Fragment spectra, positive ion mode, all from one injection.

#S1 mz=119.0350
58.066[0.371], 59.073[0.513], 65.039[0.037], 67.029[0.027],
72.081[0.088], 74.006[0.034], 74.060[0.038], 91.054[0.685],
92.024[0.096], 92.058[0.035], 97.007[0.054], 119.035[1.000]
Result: Precursor loses HCN to 92.024. The ion is C5H3N4+. This ion alone may not settle the call. tR 21 s.

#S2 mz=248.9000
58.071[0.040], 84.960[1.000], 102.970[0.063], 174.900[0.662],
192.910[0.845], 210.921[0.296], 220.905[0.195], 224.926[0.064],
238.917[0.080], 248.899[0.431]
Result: Likely inorganic or metal-containing ion. tR 3 s.

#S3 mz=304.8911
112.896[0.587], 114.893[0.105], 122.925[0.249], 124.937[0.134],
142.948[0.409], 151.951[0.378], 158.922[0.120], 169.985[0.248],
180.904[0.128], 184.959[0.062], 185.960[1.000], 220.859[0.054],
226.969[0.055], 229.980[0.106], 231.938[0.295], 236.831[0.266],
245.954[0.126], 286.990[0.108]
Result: Likely inorganic or metal-containing ion. tR 14 s.

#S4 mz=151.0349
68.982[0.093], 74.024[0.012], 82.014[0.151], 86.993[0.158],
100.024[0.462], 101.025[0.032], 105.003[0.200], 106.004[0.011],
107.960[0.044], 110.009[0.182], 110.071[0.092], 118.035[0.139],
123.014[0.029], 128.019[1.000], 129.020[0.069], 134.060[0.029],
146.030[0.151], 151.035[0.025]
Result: Probably not a sample metabolite as such: magnesium adduct ion, MgC5H7N2O2+. tR 13 s.

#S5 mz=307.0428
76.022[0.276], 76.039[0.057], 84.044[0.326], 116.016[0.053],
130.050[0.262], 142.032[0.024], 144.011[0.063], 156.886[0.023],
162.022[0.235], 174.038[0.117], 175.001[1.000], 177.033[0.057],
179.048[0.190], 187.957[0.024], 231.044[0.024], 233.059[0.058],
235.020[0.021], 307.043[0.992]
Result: Precursor loses C5H8O4 to 175.001. By mass alone: 130.050 C5H8NO3+, 84.044 C4H6NO+, 76.039 C2H6NO2+. Often a marker: 84.044 (glutamate or glutamine fragment); isomers are possible. tR 16 s.

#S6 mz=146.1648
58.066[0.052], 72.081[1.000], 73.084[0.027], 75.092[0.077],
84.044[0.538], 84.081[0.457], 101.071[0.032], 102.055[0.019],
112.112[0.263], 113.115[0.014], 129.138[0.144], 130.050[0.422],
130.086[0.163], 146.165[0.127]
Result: Precursor loses NH3 to 129.138. Peaks explained: 129.138 C7H17N2+, 72.081 C4H10N+. [M+H]+ of C7H19N3: spermidine, NCCCCNCCCN. Some main peaks are unassigned, so the spectrum may be mixed. tR 14 s.

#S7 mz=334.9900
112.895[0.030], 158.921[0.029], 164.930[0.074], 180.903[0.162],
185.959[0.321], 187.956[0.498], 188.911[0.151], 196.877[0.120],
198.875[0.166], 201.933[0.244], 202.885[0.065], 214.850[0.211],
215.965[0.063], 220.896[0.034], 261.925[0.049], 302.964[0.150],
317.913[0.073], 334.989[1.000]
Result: Likely inorganic or metal-containing ion. tR 15 s.

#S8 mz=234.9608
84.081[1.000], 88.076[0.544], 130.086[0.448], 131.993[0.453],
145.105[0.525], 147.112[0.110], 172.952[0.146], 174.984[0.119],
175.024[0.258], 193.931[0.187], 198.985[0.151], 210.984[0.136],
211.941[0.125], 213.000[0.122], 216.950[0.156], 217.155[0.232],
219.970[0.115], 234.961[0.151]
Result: Likely inorganic or metal-containing ion. A better scan would help confirm this. tR 13 s.

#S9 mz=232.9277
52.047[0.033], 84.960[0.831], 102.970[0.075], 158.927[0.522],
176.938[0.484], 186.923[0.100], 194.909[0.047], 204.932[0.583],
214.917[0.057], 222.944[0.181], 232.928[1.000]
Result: Likely inorganic or metal-containing ion. tR 7 s.

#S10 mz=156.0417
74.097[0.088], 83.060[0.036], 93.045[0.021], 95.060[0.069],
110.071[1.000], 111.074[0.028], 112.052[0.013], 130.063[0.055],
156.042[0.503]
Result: Likely inorganic or metal-containing ion. A better scan would help confirm this. tR 14 s.

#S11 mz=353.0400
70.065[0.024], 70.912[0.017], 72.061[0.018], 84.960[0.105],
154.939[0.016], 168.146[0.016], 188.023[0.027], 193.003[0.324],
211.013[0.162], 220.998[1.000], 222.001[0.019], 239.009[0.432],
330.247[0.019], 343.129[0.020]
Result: Precursor loses C5H8O4 to 220.998. Formula candidates: C9H15N4O7P2+ (70% of fragment height). tR 24 s.

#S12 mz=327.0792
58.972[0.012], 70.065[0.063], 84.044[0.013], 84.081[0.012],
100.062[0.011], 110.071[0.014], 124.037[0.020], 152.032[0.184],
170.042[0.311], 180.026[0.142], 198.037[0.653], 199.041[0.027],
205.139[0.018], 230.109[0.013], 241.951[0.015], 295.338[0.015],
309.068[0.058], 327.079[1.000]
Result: Precursor loses C5H7NO3 to 198.037. Peaks explained: 309.068 C11H14N2NaO7+, 198.037 C6H9NNaO5+, 180.026 C6H7NNaO4+, 170.042 C5H9NNaO4+, 152.032 C5H7NNaO3+, 70.065 C4H8N+. [M+Na]+ of C11H16N2O8; probably spaglumic acid, CC(=O)NC(CC(=O)O)C(=O)NC(CCC(=O)O)C(=O)O or a near isomer. Likely class: Carboxylic acids and derivatives. tR 23 s.
Structure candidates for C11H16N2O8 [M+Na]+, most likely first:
- spaglumic acid, CC(=O)NC(CC(=O)O)C(=O)NC(CCC(=O)O)C(=O)O 0.83
- CC(=O)NC(CC(=O)NC(CCC(=O)O)C(=O)O)C(=O)O 0.09
- other 0.08

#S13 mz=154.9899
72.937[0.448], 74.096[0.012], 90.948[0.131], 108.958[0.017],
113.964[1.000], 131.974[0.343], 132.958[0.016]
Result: Likely inorganic or metal-containing ion. tR 8 s.

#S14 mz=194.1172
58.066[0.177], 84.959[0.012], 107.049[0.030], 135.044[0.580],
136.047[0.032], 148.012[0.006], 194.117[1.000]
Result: Precursor loses C3H9N to 135.044. Peaks explained: 135.044 C8H7O2+, 107.049 C7H7O+, 58.066 C3H8N+. Tentatively (4-carboxyphenyl)methyl-trimethylazanium, C[N+](C)(C)Cc1ccc(C(=O)O)cc1 (C11H16NO2, [M]+). tR 3 s.
Structure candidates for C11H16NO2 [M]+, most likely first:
- (4-carboxyphenyl)methyl-trimethylazanium, C[N+](C)(C)Cc1ccc(C(=O)O)cc1 0.58
- (3-carboxyphenyl)methyl-trimethylazanium, C[N+](C)(C)Cc1cccc(C(=O)O)c1 0.06
- other 0.36

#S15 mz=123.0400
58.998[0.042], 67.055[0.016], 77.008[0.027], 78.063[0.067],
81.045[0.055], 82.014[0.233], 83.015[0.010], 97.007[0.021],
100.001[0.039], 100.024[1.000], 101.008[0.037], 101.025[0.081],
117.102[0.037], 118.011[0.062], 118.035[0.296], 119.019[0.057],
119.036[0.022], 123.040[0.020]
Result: Probably not a sample metabolite as such: magnesium adduct ion, MgC4H7N2O+. tR 13 s.

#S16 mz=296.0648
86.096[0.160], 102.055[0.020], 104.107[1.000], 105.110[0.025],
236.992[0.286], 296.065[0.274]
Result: Precursor loses C3H9N to 236.992. Main product ions: 236.992 C5H11KO6P+, 104.107 C5H14NO+, 86.096 C5H12N+. [M+K]+ of C8H20NO6P, probably Glycero-3-phosphocholine, C[N+](C)(C)CCOP(=O)([O-])OCC(O)CO. Likely class: Glycerophospholipids. tR 15 s.
Structure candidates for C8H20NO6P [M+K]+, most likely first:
- Glycero-3-phosphocholine, C[N+](C)(C)CCOP(=O)([O-])OCC(O)CO 0.87
- other 0.13

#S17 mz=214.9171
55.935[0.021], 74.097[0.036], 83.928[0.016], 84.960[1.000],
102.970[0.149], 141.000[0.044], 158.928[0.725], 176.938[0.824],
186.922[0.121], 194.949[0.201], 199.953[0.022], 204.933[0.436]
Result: Likely inorganic or metal-containing ion. tR 8 s.

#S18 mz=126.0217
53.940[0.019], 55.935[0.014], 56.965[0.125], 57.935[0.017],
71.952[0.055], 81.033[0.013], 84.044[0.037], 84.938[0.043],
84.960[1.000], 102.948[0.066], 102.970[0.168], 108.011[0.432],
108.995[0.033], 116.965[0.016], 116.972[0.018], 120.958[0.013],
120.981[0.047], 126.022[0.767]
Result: Precursor loses H2O to 108.011. [M+H]+ of C2H7NO3S: Taurine, NCCS(=O)(=O)O. Some main peaks are unassigned, so the spectrum may be mixed. tR 24 s.

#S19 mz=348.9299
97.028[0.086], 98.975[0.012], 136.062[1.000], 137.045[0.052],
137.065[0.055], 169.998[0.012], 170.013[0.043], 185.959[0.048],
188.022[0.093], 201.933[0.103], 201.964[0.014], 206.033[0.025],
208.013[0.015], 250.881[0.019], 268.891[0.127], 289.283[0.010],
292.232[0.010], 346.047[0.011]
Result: Likely inorganic or metal-containing ion. A better scan would help confirm this. tR 18 s.

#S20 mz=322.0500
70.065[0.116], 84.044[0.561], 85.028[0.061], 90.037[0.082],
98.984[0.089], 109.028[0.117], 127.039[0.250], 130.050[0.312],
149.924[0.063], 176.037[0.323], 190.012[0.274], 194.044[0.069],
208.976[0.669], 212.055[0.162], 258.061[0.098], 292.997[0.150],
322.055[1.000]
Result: By mass alone: 130.050 C5H8NO3+, 127.039 C6H7O3+, 109.028 C6H5O2+, 84.044 C4H6NO+, 70.065 C4H8N+. Often a marker: 84.044 (glutamate or glutamine fragment), 70.065 (proline immonium); isomers are possible. tR 23 s.

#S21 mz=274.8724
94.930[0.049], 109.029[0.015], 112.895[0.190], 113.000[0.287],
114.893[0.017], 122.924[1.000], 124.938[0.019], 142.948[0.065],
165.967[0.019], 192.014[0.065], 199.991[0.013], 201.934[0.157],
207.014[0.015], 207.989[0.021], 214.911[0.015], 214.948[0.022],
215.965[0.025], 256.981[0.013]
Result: Likely inorganic or metal-containing ion. tR 14 s.

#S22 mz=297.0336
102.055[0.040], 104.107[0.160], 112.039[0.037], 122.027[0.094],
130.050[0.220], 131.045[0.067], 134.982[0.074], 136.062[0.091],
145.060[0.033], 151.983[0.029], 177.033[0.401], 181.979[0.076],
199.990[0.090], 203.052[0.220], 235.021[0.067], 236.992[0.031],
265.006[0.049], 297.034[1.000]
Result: Precursor loses CH4O to 265.006, C6H10O5 to 134.982. Tentative composition C7H15NaO9P+. This ion alone may not settle the call. tR 18 s.

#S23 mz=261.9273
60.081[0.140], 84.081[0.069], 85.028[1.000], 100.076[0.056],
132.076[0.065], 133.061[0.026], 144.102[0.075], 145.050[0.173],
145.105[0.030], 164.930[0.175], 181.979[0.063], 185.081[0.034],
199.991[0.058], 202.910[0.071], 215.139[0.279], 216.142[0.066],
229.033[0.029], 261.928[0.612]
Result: By mass alone: 60.081 C3H10N+. tR 15 s.

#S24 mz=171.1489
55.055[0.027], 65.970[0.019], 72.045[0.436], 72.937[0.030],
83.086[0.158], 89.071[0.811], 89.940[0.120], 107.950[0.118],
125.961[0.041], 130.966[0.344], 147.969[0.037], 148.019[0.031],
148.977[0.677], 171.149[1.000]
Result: Assigned ions: 89.071 C3H9N2O+, 83.086 C6H11+, 72.045 C3H6NO+. Tentatively 3-Cyclohexyl-1,1-dimethylurea, CN(C)C(=O)NC1CCCCC1 (C9H18N2O, [M+H]+). tR 4 s.
Structure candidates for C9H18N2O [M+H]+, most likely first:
- 3-Cyclohexyl-1,1-dimethylurea, CN(C)C(=O)NC1CCCCC1 0.60
- other 0.40

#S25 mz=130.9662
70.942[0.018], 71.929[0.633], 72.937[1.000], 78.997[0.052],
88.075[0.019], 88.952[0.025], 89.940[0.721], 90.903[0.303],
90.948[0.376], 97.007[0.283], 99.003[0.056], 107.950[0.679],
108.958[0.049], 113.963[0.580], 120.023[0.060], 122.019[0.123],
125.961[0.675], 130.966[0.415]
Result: Probably not a sample metabolite as such: iron adduct ion, FeC2H5NO2+. tR 3 s.

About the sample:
Organism: Mus musculus
Mass spectrometer: Q Exactive
Preparation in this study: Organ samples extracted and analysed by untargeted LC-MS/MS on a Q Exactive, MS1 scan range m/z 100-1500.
Sample metadata: sex: female; material: brain
Project: ABX 3D Mouse Plates 22-28
